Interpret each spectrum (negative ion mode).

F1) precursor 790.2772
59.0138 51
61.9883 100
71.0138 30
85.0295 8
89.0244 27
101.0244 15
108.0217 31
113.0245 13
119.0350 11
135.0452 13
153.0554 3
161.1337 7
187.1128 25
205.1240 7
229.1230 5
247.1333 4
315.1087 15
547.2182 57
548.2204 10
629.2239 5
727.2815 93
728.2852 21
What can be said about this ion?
Low-mass fragments fit 161.1337 C12H17-, 113.0245 C5H5O3-, 101.0244 C4H5O3-, 89.0244 C3H5O3-, 85.0295 C4H5O2-, 71.0138 C3H3O2-, 59.0138 C2H3O2-. No formula scored well. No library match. CE 27.5.

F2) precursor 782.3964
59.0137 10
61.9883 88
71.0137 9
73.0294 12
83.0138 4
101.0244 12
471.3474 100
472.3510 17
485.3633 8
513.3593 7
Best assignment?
Low-mass fragments fit 101.0244 C4H5O3-, 73.0294 C3H5O2-, 71.0137 C3H3O2-, 59.0137 C2H3O2-. No formula scored well. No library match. CE 27.5.

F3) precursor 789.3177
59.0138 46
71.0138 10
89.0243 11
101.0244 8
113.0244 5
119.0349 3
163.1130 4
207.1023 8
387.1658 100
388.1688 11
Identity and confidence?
Tentative composition C36H53O19-. CE 27.5.
Peak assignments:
59.0138 C2H3O2-
71.0138 C3H3O2-
89.0243 C3H5O3-
101.0244 C4H5O3-
113.0244 C5H5O3-
207.1023 C12H15O3-
387.1658 C18H27O9-

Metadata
Species named by the depositors: Forsythia viridissima
Instrument: Q Exactive
Dataset: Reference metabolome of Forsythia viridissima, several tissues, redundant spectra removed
